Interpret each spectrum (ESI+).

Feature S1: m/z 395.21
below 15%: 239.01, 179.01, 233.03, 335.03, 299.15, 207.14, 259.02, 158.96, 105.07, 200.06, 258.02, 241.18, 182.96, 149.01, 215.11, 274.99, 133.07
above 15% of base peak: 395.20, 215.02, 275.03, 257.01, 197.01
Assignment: Ion formula C19H32NaO7+; adduct and structure open. Another ion of the same compound would help confirm this. tR 148 s.

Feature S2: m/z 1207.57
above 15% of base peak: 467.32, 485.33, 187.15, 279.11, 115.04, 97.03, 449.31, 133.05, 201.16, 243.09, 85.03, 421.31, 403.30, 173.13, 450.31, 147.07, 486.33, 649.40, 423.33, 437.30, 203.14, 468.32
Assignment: [M+H-H2O]+ of C57H92O28; a weak lead is Butyroside B, CC1OC(OC2C(OC(=O)C34CCC(C)(C)CC3C3=CCC5C6(C)CC(O)C(OC7OC(CO)C(O)C(O)C7O)C(C)(CO)C6C(O)CC5(C)C3(C)CC4O)OCC(O)C2O)C(O)C(O)C1OC1OCC(O)C(OC2OCC(O)(CO)C2O)C1O or something close to it. Class: Prenol lipids. Estimated probability 0.65. tR 158 s.
Structure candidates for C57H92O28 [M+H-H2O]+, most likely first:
  Butyroside B, CC1OC(OC2C(OC(=O)C34CCC(C)(C)CC3C3=CCC5C6(C)CC(O)C(OC7OC(CO)C(O)C(O)C7O)C(C)(CO)C6C(O)CC5(C)C3(C)CC4O)OCC(O)C2O)C(O)C(O)C1OC1OCC(O)C(OC2OCC(O)(CO)C2O)C1O, p=31%
  Platycodin D, CC1OC(OC2C(OC(=O)C34CCC(C)(C)CC3C3=CCC5C6(C)CC(O)C(OC7OC(CO)C(O)C(O)C7O)C(CO)(CO)C6CCC5(C)C3(C)CC4O)OCC(O)C2O)C(O)C(O)C1OC1OCC(O)C(OC2OCC(O)(CO)C2O)C1O, p=3%
  not listed, p=66%

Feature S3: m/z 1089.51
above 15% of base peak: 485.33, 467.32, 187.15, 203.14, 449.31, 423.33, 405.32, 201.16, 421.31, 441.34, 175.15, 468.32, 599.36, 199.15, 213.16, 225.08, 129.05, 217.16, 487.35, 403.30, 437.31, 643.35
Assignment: Tentative composition C52H81O24+. Estimated probability 0.80. tR 161 s.
Structure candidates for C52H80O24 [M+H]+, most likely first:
  Platycoside M3, CC1OC(OC2C(OC(=O)C34CCC(C)(C)CC3C3=CCC5C6(C)CC7OC(=O)C(CO)(C7OC7OC(CO)C(O)C(O)C7O)C6CCC5(C)C3(C)CC4O)OCC(O)C2O)C(O)C(O)C1OC1OCC(O)C(O)C1O, p=18%
  3-GluA-28-Xyl(1-4)Rha(1-2)Ara Medicagenic acid (NMR), CC1OC(OC2C(OC(=O)C34CCC(C)(C)CC3C3=CCC5C6(C)CC(O)C(OC7OC(C(=O)O)C(O)C(O)C7O)C(C)(C(=O)O)C6CCC5(C)C3(C)CC4)OCC(O)C2O)C(O)C(O)C1OC1OCC(O)C(O)C1O, p=16%
  not listed, p=66%

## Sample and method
Instrument: Maxis II HD Bruker q-TOF
Study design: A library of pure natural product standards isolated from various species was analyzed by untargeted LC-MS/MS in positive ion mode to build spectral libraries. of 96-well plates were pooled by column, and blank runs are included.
This injection: run type: standard
Data set: NIH NPAC ACONN Natural Products 2179 Standards analyzed by untargeted LC-MS/MS in positive ion mode part 2
Accession: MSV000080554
